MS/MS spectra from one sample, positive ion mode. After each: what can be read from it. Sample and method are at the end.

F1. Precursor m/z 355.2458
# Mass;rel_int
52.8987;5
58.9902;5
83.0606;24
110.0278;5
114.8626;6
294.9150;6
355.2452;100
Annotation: The ion is C18H36NaO5+. This ion alone may not settle the call. RT = 262 s

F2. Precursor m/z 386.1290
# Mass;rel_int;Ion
72.9264;4;
80.0467;5;
147.0152;5;
156.0109;11;C6H6NO2S+
165.8260;5;
172.8641;5;
187.9069;5;
206.8881;6;
216.2601;5;
229.1088;46;C12H13N4O+
230.1150;22;
231.1241;23;C12H15N4O+
293.0723;7;C15H11N5S+•
386.1283;100;C18H20N5O3S+ (precursor)
Annotation: Likely formula C18H19N5O3S ([M+H]+, ion C18H20N5O3S+). This scan alone may not settle the call. RT = 265 s.
Possible structures for C18H19N5O3S [M+H]+ (probability): Nc1ccc(S(=O)(=O)Nc2nc3ccccc3nc2N2CCOCC2)cc1 (22%); not listed (78%)

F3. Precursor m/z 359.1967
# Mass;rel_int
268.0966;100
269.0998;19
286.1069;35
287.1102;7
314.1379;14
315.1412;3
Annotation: Ion formula probably C20H27N2O4+. Much of the strong signal is not assigned to this ion. RT = 276 s

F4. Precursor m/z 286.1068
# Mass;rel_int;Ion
268.0966;100;C16H14NO3+ loss of H2O
269.0999;21;
286.1070;36;C16H16NO4+ (precursor)
Annotation: [M+H]+ of C16H15NO4, probably Coumarin 343, O=C(O)c1cc2cc3c4c(c2oc1=O)CCCN4CCC3. RT = 276 s.
Possible structures for C16H15NO4 [M+H]+ (probability): Coumarin 343, O=C(O)c1cc2cc3c4c(c2oc1=O)CCCN4CCC3 (82%); not listed (18%)

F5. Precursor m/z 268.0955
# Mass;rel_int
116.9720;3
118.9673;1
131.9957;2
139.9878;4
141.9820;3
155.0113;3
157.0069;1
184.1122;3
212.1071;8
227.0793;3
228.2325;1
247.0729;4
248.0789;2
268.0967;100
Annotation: Ion formula probably C16H14NO3+. This ion alone may not settle the call. RT = 277 s

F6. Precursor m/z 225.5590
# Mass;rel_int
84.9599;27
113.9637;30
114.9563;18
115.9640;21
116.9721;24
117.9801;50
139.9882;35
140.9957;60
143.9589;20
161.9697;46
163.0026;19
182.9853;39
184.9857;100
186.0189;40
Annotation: Reads as inorganic or metal-containing ion. RT = 278 s

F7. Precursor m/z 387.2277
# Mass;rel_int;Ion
65.0092;3;
71.9489;3;
74.0968;100;C4H12N+
128.8431;3;
268.0962;81;
269.0994;17;
286.1073;31;C16H16NO4+
287.1096;6;
287.3395;3;
314.1384;22;C18H20NO4+ loss of C4H11N
351.3869;3;
Annotation: Likely formula C22H30N2O4 ([M+H]+, ion C22H31N2O4+). RT = 280 s

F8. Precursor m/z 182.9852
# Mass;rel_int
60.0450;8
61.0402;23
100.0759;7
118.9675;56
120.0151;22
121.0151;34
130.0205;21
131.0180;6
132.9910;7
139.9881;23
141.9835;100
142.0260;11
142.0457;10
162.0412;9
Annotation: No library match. No confident formula. RT = 282 s

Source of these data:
Mass spectrometer: Q Exactive
Preparation in this study: Thermo Q Exactive, C18 reversed-phase UHPLC, positive polarity LC-MS/MS, 5 uL injection.
Study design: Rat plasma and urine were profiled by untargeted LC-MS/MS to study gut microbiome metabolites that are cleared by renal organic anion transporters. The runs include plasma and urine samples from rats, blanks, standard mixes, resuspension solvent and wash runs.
Method: C18 RP-UHPLC, Q Exactive, positive mode
Run type: standard
Tags: Urine, Plasma, metabolomics
